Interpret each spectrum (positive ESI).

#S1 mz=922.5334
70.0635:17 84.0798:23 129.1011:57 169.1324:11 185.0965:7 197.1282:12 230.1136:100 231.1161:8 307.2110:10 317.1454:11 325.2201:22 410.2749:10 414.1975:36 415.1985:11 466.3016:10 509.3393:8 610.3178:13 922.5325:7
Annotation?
Low-mass fragments fit 169.1324 C9H17N2O+, 84.0798 C5H10N+, 70.0635 C4H8N+.

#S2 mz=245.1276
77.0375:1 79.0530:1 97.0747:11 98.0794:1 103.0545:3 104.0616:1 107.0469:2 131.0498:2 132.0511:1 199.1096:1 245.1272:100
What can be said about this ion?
C14H17N2O2+; most likely C14H16N2O2 as [M+H]+. No structure assigned.
Peaks: 77.0375 C6H5+; 79.0530 C6H7+; 97.0747 C5H9N2+; 245.1272 C14H17N2O2+ (precursor)

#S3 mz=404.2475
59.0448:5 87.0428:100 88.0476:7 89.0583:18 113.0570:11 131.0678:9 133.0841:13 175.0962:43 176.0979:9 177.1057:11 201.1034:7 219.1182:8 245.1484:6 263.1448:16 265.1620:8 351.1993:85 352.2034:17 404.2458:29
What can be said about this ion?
Low-mass fragments fit 89.0583 C4H9O2+, 87.0428 C4H7O2+.

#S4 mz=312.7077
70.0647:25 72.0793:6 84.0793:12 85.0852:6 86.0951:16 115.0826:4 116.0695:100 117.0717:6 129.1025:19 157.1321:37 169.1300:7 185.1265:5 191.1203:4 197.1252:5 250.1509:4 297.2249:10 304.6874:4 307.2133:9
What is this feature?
Low-mass fragments fit 86.0951 C5H12N+, 84.0793 C5H10N+, 72.0793 C4H10N+, 70.0647 C4H8N+.

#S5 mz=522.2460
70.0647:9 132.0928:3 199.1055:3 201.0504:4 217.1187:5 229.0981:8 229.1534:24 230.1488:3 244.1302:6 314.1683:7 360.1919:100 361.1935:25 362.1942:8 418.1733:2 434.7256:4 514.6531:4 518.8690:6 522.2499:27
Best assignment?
Neutral losses: C6H10O5 to 360.1919. Low-mass fragments fit 70.0647 C4H8N+.

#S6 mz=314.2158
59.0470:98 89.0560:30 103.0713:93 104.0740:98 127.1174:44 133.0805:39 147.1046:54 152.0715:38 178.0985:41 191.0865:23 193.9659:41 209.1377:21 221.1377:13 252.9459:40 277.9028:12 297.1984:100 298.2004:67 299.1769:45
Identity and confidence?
Ion formula probably C13H32NO7+. Much of the strong signal is not assigned to this ion.

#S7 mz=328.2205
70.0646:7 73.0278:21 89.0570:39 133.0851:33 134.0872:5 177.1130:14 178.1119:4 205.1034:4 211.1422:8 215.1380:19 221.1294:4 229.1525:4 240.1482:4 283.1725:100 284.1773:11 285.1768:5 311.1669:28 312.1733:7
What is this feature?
Low-mass fragments fit 133.0851 C6H13O3+, 73.0278 C3H5O2+, 70.0646 C4H8N+.

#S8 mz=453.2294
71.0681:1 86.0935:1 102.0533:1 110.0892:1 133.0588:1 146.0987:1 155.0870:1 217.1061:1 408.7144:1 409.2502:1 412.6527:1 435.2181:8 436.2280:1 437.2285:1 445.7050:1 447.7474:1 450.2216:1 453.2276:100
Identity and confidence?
Neutral losses: H2O to 435.2181. Low-mass fragments fit 102.0533 C4H8NO2+.

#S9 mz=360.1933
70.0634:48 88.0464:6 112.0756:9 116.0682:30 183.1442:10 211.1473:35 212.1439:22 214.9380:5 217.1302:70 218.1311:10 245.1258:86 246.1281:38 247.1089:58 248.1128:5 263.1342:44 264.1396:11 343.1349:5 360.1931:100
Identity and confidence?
C16H30N3O4S+; most likely C16H29N3O4S as [M+H]+. No structure assigned. Likely class: Carboxylic acids and derivatives.
Possible structures for C16H29N3O4S [M+H]+ (probability): Met-Leu-Pro, CSCCC(N)C(=O)NC(CC(C)C)C(=O)N1CCCC1C(=O)O 0.15; Leu-Met-Pro, CSCCC(NC(=O)C(N)CC(C)C)C(=O)N1CCCC1C(=O)O 0.13; Ile-Met-Pro, CCC(C)C(N)C(=O)NC(CCSC)C(=O)N1CCCC1C(=O)O 0.10; Met-Ile-Pro, CCC(C)C(NC(=O)C(N)CCSC)C(=O)N1CCCC1C(=O)O 0.08; not listed 0.54
Peaks: 70.0634 C4H8N+; 212.1439 C12H22NS+; 217.1302 C13H17N2O+; 245.1258 C14H17N2O2+; 247.1089 C10H19N2O3S+; 360.1931 C16H30N3O4S+ (precursor)

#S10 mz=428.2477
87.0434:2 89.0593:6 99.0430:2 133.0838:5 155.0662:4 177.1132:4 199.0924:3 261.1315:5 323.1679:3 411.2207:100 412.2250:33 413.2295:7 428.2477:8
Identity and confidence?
C18H38NO10+; most likely C18H34O10 as [M+NH4]+. No structure assigned.
Possible structures for C18H34O10 [M+NH4]+ (probability): OCCOCCOCCOCCOCCOC1COC2C(OCCO)COC12 (in silico) 0.07; OCCOCCOCCOCCOCCOCCOC1COC2C(O)COC12 (in silico) 0.05; not listed 0.88
Peaks: 89.0593 C4H9O2+; 133.0838 C6H13O3+; 411.2207 C18H35O10+ (NH3 lost); 428.2477 C18H38NO10+ (precursor)

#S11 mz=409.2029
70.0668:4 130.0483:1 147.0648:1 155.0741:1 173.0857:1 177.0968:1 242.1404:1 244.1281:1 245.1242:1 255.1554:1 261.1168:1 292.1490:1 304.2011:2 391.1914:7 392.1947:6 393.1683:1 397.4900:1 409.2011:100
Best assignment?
Neutral losses: H2O to 391.1914. Low-mass fragments fit 130.0483 C5H8NO3+.

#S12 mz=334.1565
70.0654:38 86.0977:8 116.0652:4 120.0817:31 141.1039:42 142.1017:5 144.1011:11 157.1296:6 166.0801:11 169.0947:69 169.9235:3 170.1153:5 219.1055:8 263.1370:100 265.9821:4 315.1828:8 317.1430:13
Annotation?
Low-mass fragments fit 144.1011 C7H14NO2+, 70.0654 C4H8N+.

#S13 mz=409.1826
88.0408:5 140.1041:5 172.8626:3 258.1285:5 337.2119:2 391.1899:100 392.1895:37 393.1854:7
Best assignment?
The ion is C16H34KO9+. This ion alone may not settle the call. Much of the strong signal is not assigned to this ion.

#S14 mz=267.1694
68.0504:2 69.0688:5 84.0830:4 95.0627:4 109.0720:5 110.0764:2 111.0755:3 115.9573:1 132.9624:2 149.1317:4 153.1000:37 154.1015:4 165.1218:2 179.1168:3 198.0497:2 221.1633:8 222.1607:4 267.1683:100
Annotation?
C14H23N2O3+; most likely C14H22N2O3 as [M+H]+. No structure assigned.
Peaks: 69.0688 C5H9+; 149.1317 C11H17+; 153.1000 C8H13N2O+; 165.1218 C6H17N2O3+; 179.1168 C10H15N2O+ (C4H8O2 lost); 221.1633 C13H21N2O+ (CH2O2 lost); 267.1683 C14H23N2O3+ (precursor)

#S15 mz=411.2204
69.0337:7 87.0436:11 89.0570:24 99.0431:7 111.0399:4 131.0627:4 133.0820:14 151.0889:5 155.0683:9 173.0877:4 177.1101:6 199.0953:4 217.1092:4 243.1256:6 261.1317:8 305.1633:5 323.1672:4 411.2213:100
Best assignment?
C18H35O10+; most likely C18H34O10 as [M+H]+. No structure assigned.

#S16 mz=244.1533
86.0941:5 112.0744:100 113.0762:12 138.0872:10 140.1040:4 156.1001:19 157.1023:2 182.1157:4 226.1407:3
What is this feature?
Ion formula probably C12H22NO4+.
Peaks: 112.0744 C6H10NO+; 156.1001 C8H14NO2+ (C4H8O2 lost); 182.1157 C10H16NO2+ (C2H6O2 lost)

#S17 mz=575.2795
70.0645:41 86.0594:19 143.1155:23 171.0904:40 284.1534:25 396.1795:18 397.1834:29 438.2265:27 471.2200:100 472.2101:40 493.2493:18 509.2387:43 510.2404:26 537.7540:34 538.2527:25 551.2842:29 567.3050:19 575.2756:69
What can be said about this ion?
Low-mass fragments fit 86.0594 C4H8NO+, 70.0645 C4H8N+.

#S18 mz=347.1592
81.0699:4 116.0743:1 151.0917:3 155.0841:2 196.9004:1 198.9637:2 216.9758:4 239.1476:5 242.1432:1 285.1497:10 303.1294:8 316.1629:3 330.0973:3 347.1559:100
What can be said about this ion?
Low-mass fragments fit 155.0841 C12H11+, 81.0699 C6H9+.

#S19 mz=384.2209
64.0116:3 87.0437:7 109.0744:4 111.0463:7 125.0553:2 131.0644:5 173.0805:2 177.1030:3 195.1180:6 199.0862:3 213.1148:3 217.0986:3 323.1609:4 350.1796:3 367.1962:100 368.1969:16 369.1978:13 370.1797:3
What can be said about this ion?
Low-mass fragments fit 87.0437 C4H7O2+. Candidate ion formulas, none certain: C23H28F2N3+, score 0.23.

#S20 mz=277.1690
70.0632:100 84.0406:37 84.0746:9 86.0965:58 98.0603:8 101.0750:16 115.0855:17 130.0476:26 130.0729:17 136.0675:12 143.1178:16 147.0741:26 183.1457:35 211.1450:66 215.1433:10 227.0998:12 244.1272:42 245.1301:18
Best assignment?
Low-mass fragments fit 115.0855 C5H11N2O+, 86.0965 C5H12N+.

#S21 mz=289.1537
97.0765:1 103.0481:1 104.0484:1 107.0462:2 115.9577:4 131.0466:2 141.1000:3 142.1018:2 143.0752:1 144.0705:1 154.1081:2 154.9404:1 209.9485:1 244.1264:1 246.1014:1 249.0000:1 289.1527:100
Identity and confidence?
Ion formula probably C16H21N2O3+.

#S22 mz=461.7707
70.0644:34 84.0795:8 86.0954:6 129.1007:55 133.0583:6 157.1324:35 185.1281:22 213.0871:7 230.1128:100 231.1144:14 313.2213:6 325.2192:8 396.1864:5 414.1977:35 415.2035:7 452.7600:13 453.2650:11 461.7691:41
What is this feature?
Low-mass fragments fit 157.1324 C8H17N2O+, 86.0954 C5H12N+, 84.0795 C5H10N+, 70.0644 C4H8N+.

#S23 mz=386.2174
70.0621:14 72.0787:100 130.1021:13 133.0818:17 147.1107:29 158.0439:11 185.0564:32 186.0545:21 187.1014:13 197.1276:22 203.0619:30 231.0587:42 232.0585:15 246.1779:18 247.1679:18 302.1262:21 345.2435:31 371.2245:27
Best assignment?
Low-mass fragments fit 147.1107 C6H15N2O2+.

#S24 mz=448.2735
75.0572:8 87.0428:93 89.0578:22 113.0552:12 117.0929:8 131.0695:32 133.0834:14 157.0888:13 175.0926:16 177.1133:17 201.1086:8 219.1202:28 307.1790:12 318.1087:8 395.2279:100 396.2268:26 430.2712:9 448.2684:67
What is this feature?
Low-mass fragments fit 131.0695 C6H11O3+, 89.0578 C4H9O2+, 87.0428 C4H7O2+.

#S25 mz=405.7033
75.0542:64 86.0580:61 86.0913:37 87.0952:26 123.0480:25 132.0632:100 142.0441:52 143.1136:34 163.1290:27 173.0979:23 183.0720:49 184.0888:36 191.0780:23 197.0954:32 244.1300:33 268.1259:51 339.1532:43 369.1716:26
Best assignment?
Low-mass fragments fit 132.0632 C5H10NO3+, 75.0542 C2H7N2O+.
